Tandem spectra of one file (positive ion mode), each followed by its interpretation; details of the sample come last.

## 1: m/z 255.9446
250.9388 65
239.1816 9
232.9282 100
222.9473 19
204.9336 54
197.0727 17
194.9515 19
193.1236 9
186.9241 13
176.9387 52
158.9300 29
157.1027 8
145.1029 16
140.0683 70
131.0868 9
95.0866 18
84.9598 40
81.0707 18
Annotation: Reads as inorganic or metal-containing ion. (p = 0.80). Observed at 3.5 min.

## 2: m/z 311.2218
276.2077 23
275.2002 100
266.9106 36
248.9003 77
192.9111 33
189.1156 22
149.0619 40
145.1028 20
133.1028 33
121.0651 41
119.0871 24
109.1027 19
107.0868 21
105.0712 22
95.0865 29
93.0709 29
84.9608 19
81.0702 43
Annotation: Precursor loses 2 H2O to 275.2002. Ion formula C18H31O4+; adduct and structure open. This scan alone may not settle the call. Observed at 3.6 min.

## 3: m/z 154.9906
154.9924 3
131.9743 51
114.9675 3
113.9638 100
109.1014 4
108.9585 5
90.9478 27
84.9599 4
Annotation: Reads as inorganic or metal-containing ion. (p = 0.80). Observed at 3.6 min.

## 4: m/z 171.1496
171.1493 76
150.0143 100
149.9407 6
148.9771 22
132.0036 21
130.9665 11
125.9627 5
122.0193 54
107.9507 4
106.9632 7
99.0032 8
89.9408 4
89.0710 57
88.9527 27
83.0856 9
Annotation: Ion formula probably C9H19N2O+. This spectrum alone may not be enough to confirm it. Much of the strong signal is not assigned to this ion. Observed at 3.6 min.

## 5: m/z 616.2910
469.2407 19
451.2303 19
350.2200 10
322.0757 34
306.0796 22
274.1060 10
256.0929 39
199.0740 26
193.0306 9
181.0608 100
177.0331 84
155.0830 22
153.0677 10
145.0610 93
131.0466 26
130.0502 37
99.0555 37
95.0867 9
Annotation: Small ions: 145.0610 C5H9N2O3+, 130.0502 C5H8NO3+, 99.0555 C4H7N2O+. Formula: undetermined. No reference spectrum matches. Observed at 3.6 min.

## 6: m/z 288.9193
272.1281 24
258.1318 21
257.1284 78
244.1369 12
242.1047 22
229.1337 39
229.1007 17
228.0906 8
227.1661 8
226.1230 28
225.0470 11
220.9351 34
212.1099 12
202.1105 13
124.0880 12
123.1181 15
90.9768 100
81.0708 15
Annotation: Reads as inorganic or metal-containing ion. This scan alone may not settle the call. (p = 0.63). Observed at 3.6 min.

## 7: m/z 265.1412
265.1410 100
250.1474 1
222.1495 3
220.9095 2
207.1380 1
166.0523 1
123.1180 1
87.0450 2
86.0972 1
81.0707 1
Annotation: Small ions: 87.0450 C4H7O2+, 86.0972 C5H12N+, 81.0707 C6H9+. Commonly read as 86.0972 (leucine or isoleucine immonium), though other structures fit. Formula: undetermined. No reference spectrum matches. Observed at 3.6 min.

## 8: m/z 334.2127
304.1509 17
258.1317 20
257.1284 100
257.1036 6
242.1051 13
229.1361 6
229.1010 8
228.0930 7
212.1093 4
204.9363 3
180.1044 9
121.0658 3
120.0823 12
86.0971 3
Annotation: Ion formula probably C18H28N3O3+. This scan alone may not settle the call. (p = 0.79). Observed at 3.7 min.

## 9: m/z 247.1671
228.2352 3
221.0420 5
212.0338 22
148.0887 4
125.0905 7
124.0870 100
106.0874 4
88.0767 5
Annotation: Ion formula probably C12H19N6+. This scan alone may not settle the call. (p = 0.85). Observed at 3.7 min.

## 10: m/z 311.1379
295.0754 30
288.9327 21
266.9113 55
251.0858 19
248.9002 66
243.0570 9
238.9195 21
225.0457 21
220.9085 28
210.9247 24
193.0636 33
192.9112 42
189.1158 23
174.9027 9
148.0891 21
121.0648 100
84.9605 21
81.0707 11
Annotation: Ion formula probably C16H20N2NaO3+. This ion alone may not settle the call. Much of the strong signal is not assigned to this ion. Observed at 3.7 min.

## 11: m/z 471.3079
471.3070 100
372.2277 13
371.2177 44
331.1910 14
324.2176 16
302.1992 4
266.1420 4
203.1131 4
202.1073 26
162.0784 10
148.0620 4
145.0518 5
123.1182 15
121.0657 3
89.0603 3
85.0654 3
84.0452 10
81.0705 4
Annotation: Ion formula probably C24H43N2O7+. (p = 0.78). Observed at 3.7 min.

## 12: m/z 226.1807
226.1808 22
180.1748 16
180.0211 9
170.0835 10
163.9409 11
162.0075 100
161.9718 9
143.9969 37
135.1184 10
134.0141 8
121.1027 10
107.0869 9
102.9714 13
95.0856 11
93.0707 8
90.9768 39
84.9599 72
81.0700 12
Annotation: Precursor loses CH2O2 to 180.1748. Ion formula C13H24NO2+; adduct and structure open. This scan alone may not settle the call. Much of the strong signal is not assigned to this ion. Observed at 3.7 min.

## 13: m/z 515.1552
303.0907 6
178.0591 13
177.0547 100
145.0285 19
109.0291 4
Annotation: Assigned ions: 177.0547 C10H9O3+, 145.0285 C9H5O2+. Likely formula C26H26O11 ([M+H]+, ion C26H27O11+). Likely class: Cinnamic acids and derivatives. (p = 0.71). Observed at 3.7 min.
Ranked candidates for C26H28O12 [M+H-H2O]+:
  COc1cc(C=CC(=O)OC2C(O)C(O)C(O)C(OC(=O)C=Cc3ccc(O)c(OC)c3)C2O)ccc1O (0.09)
  COc1cc(C=CC(=O)OC2C(O)C(O)C(OC(=O)C=Cc3ccc(O)c(OC)c3)C(O)C2O)ccc1O (0.06)
  not listed (0.85)

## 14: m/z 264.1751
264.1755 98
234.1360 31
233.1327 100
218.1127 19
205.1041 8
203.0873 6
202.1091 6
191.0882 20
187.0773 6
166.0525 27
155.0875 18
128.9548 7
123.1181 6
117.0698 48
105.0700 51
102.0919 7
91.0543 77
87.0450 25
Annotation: Precursor loses CH5N to 233.1327. Ion formula C19H22N+; adduct and structure open. This scan alone may not settle the call. (p = 0.98). Observed at 3.7 min.

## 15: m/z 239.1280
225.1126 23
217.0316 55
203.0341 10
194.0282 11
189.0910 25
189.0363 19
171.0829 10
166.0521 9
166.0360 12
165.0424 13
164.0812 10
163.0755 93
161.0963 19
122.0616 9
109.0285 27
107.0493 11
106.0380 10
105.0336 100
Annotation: Ion formula probably C13H19O4+. Likely class: Benzene and substituted derivatives. (p = 0.83). Observed at 3.7 min.

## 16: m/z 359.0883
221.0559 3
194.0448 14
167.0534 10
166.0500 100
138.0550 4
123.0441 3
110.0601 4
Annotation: Candidate ion formulas, none certain: C12H20N2NaO7S+ 0.37. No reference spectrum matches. Observed at 3.7 min.

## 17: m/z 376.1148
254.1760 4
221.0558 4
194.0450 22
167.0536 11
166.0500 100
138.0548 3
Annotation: Candidate ion formulas, none certain: C15H20F2N3O4S+ 0.46. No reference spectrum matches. Observed at 3.8 min.

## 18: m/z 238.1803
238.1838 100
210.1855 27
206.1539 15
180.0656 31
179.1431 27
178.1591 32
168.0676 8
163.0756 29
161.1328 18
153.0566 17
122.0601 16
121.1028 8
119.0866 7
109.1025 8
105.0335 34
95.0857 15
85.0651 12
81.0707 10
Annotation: Precursor loses CO to 210.1855, CH4O to 206.1539, C2H4O2 to 178.1591. Small ions: 161.1328 C12H17+, 95.0857 C7H11+, 85.0651 C5H9O+, 81.0707 C6H9+. Formula: undetermined. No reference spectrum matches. Observed at 3.8 min.

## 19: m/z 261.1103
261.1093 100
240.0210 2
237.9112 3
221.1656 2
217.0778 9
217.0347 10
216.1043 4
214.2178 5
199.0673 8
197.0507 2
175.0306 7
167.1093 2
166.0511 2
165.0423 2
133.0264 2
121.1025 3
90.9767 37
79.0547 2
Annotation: Ion formula probably C13H18NaO4+. This scan alone may not settle the call. Observed at 3.8 min.

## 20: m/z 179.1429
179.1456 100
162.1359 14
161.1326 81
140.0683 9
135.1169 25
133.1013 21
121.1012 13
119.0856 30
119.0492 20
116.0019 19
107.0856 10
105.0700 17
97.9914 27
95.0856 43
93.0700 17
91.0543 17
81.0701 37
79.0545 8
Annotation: Precursor loses H2O to 161.1326, C2H6O to 133.1013. Small ions: 161.1326 C12H17+, 135.1169 C10H15+, 119.0856 C9H11+, 95.0856 C7H11+, 81.0701 C6H9+. Candidate ion formulas, none certain: C12H19O+ 0.94. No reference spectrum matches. Observed at 3.8 min.

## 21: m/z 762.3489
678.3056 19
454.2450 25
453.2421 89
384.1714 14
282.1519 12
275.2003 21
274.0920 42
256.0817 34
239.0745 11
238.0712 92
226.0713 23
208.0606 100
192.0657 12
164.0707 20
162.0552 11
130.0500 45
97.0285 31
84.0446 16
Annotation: Small ions: 130.0500 C5H8NO3+, 97.0285 C5H5O2+, 84.0446 C4H6NO+. Commonly read as 84.0446 (glutamate or glutamine fragment), though other structures fit. Formula: undetermined. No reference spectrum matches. Observed at 3.8 min.

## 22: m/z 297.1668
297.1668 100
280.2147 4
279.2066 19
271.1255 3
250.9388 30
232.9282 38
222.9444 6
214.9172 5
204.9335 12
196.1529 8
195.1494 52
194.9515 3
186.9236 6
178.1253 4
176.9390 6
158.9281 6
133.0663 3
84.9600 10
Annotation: Reads as inorganic or metal-containing ion. This scan alone may not settle the call. (p = 0.78). Observed at 3.8 min.

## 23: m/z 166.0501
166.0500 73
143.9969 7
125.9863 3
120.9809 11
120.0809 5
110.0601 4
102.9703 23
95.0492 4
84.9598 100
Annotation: Likely calcium adduct ion: CaC2H12N3O3+. (p = 0.59). Observed at 3.8 min.

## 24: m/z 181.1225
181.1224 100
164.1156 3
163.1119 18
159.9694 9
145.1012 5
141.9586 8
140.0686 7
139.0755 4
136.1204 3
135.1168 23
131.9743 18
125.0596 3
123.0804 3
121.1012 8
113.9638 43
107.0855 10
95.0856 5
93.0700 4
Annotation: Precursor loses H2O to 163.1119, 2 H2O to 145.1012, CH2O2 to 135.1168, C2H4O2 to 121.1012. Likely formula C11H16O2 ([M+H]+, ion C11H17O2+). Observed at 3.8 min.

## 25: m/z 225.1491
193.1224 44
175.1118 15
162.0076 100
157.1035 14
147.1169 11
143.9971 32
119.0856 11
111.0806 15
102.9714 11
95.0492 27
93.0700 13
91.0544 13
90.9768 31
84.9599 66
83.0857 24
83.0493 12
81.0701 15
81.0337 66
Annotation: Precursor loses CH4O to 193.1224. Likely formula C13H20O3 ([M+H]+, ion C13H21O3+). (p = 0.81). Observed at 3.8 min.
Ranked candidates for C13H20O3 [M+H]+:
  methyl 8-(furan-2-yl)octanoate, COC(=O)CCCCCCCc1ccco1 (0.38)
  not listed (0.62)

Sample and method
Organism: Zea mays
Mass spectrometer: Q-Exactive
Preparation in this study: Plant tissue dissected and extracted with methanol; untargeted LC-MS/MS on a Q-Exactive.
Material: corn plant tissue
Extract: methanol
Treatment: untreated control
Dataset: Corn-Bacillus Interaction V
Tags: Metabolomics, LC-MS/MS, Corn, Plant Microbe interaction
